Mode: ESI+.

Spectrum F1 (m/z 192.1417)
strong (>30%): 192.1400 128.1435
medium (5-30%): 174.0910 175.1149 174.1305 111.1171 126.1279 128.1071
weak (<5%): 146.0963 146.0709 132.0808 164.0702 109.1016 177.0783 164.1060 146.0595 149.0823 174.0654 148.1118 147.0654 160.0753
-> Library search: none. Tentative formulas, best first: C9H22NOS+, score 0.77. Top candidate: [M+H]+ of C9H21NOS. Under C9H22NOS+: fragment formulas: 175.1149 C9H19OS+, 174.1305 C9H20NS+, 128.1435 C8H18N+, 128.1071 C7H14NO+, 126.1279 C8H16N+, 111.1171 C8H15+, 109.1016 C8H13+. Mass differences fit NH3 to 175.1149, H2O to 174.1305. Elutes at 2.3 min.

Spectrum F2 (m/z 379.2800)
strong (>30%): 86.0970 [C5H12N+] 379.2801 [precursor]
medium (5-30%): 334.2222 [C16H32NO6+] 114.0916 [C6H12NO+]
-> Ion formula probably C18H39N2O6+. Elutes at 3.4 min.

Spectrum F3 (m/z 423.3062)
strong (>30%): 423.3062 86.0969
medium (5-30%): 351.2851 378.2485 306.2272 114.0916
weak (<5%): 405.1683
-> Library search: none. Tentative formulas, best first: C20H43N2O7+, score 0.45. Mass differences fit C2H7N to 378.2485. By mass alone: 114.0916 C6H12NO+, 86.0969 C5H12N+. Possible markers: 86.0969 (leucine or isoleucine immonium). Elutes at 3.5 min.

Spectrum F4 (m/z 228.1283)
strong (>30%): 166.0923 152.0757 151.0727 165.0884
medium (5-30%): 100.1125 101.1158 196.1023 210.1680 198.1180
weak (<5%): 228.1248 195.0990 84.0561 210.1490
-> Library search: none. No formula scored well. Mass differences fit CH4O to 196.1023. By mass alone: 100.1125 C6H14N+. Elutes at 2.9 min.

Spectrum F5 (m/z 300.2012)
strong (>30%): 89.0602 [C4H9O2+] 243.1014 199.0753 133.0860 [C6H13O3+] 283.1751 [C12H27O7+] 94.0656 183.0804 138.0913
medium (5-30%): 177.1121 225.0908 193.0648 156.1019 [C8H14NO2+] 211.0750 120.0810 215.1066
weak (<5%): 239.1490 [C10H23O6+] 195.1221 87.0447 116.0709 241.0245 282.1733 165.0696 86.0970 282.1432 171.0806
-> Ion formula probably C12H30NO7+. This ion alone may not settle the call. Elutes at 2.4 min.

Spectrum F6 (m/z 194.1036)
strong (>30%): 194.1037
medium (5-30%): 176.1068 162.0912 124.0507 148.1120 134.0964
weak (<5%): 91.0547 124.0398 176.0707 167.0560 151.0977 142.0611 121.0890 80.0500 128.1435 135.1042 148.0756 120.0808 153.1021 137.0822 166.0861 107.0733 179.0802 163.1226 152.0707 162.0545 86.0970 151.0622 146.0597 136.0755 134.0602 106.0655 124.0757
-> Ion formula probably C8H12N5O+. This spectrum alone may not be enough to confirm it. Elutes at 2.4 min.

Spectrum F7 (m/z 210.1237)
strong (>30%): 165.0659 [C8H9N2O2+]
medium (5-30%): 210.1268 164.1184 [C9H14N3+] 192.1009 164.1068
weak (<5%): 87.0446 [C4H7O2+] 178.0860 137.0598 150.0914 192.1366 109.0763 164.1430 192.0656 164.0706 137.0459 117.0547
-> Ion C10H16N3O2+, likely [M+H]+ of C10H15N3O2; structure open. Elutes at 2.6 min.

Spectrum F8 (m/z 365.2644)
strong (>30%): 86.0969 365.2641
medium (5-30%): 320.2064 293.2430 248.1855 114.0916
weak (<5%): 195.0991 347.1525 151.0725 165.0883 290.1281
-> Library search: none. Tentative formulas, best first: C17H37N2O6+, score 0.74. Under C17H37N2O6+: fragments: 320.2064 C15H30NO6+, 293.2430 C14H33N2O4+, 248.1855 C12H26NO4+, 114.0916 C6H12NO+, 86.0969 C5H12N+. Mass differences fit C2H7N to 320.2064. Elutes at 2.4 min.

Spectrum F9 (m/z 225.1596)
strong (>30%): 225.1595 [precursor] 163.0725 140.1069 [C8H14NO+]
medium (5-30%): 98.0604 [C5H8NO+] 165.0891
weak (<5%): 207.1516 119.0856 [C9H11+] 123.0806 [C8H11O+] 161.0959 [C11H13O+] 207.1016 179.1065 147.0805 99.0444 189.0903 121.1012 149.0964 137.0963 109.0650 133.1011 105.0703 137.0597 107.0859 95.0496 193.1331 183.1131 93.0704 195.0994 151.0748
-> Ion formula probably C12H21N2O2+. This ion alone may not settle the call. Elutes at 3.7 min.

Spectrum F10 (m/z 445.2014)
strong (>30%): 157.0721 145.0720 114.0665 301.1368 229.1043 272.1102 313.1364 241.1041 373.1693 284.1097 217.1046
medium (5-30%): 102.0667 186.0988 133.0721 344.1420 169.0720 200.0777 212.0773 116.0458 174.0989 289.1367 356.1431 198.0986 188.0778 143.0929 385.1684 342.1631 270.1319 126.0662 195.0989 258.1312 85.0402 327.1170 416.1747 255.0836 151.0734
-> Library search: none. Tentative formulas, best first: C21H29N6O3S+, score 0.30. By mass alone: 169.0720 C6H9N4O2+, 143.0929 C5H11N4O+, 126.0662 C5H8N3O+, 114.0665 C4H8N3O+, 102.0667 C3H8N3O+. Elutes at 2.5 min.

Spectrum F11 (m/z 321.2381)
strong (>30%): 86.0970 [C5H12N+] 321.2383 [precursor]
medium (5-30%): 276.1804 [C13H26NO5+] 151.0727 114.0916 [C6H12NO+] 139.0727
weak (<5%): 303.1343 243.1131 183.0992 153.0885
-> Ion formula probably C15H33N2O5+. Elutes at 2.4 min.

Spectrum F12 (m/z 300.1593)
strong (>30%): 300.1584 [precursor] 243.1015 [C15H15O3+] 199.0753 [C13H11O2+]
medium (5-30%): 183.0805 [C13H11O+] 89.0602 133.0860 225.0909 [C15H13O2+] 283.1752 193.0649
weak (<5%): 138.0913 [C8H12NO+] 94.0656 [C6H8N+] 211.0751 [C14H11O2+] 215.1065 [C14H15O2+] 177.1123 156.1018 282.1412 86.0970 282.1719 116.0709 171.0806 165.0703 87.0445 128.0707 120.0812 95.0498 237.0911 201.0902 84.0815 100.0764 241.0854
-> Ion C18H22NO3+, likely [M+H]+ of C18H21NO3; structure open. Elutes at 2.3 min.
Chance of each structure for C18H21NO3 [M+H]+: Codeine, COc1ccc2c3c1OC1C(O)C=CC4C(C2)N(C)CCC341: 0.21 | COC1=CCC2C3Cc4ccc(O)c5c4C2(CCN3C)C1O5: 0.06 | Pseudocodeine, COc1ccc2c3c1OC1C=CC(O)C4C(C2)N(C)CCC314: 0.05 | not listed: 0.68

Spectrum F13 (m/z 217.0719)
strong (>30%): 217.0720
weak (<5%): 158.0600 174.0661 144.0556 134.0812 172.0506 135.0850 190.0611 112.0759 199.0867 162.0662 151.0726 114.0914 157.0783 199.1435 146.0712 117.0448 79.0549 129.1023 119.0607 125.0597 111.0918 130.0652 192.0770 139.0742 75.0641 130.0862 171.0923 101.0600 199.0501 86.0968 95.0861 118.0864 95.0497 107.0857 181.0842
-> Ion formula probably C10H9N4O2+. This spectrum alone may not be enough to confirm it. Elutes at 2.5 min.

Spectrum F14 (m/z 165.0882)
strong (>30%): 165.0884 [precursor]
medium (5-30%): 98.0717 [C4H8N3+] 138.0774 [C5H8N5+] 136.0618 [C5H6N5+]
weak (<5%): 111.0668 [C4H7N4+] 123.0666 [C5H7N4+] 119.0857 123.0805 82.0405 [C3H4N3+] 147.0803 109.0513 [C4H5N4+] 137.0963 94.0405 [C4H4N3+] 124.0619 84.0562 [C3H6N3+] 147.0917 105.0702 91.0547 137.0704 [C5H7N5+•] 97.0512 119.0492 95.0859 109.1015 93.0703 138.0551 95.0495 139.0727 109.0650 147.0439 123.0914 137.0596 107.0858 81.0703 120.0809 151.0721 121.1011
-> Ion formula probably C6H9N6+. Elutes at 3.4 min.

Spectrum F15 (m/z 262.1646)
strong (>30%): 262.1652 [precursor] 114.0916 [C6H12NO+]
medium (5-30%): 151.0728 152.0778 190.1438 [C9H20NO3+] 132.1020 [C6H14NO2+] 164.0770 96.0812 [C6H10N+] 182.0871 244.1333 181.0837
weak (<5%): 84.0814 [C5H10N+] 209.1174 [C12H17O3+] 244.1548 [C12H22NO4+] 244.0996 163.0731 216.1384 245.0906 227.0919 191.1072 [C12H15O2+] 95.0497 [C6H7O+] 128.1070 [C7H14NO+] 111.0443 [C6H7O2+] 149.0961 [C10H13O+] 202.1228 94.0657 [C6H8N+] 146.0815 [C6H12NO3+] 83.0497 [C5H7O+] 88.0762 [C4H10NO+] 216.1034 109.0651 [C7H9O+] 204.1020 168.0660 84.0449 209.0808 98.0967
-> Ion formula probably C12H24NO5+. Elutes at 2.5 min.

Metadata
Source given for the study: environmental samples
Acquired on: Q Exactive
Preparation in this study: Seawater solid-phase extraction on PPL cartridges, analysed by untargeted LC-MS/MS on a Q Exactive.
Material: coastal sea water DOM
Extract: PPL solid-phase extraction
Study: Coastla Survey from Algoa Bay South Africa
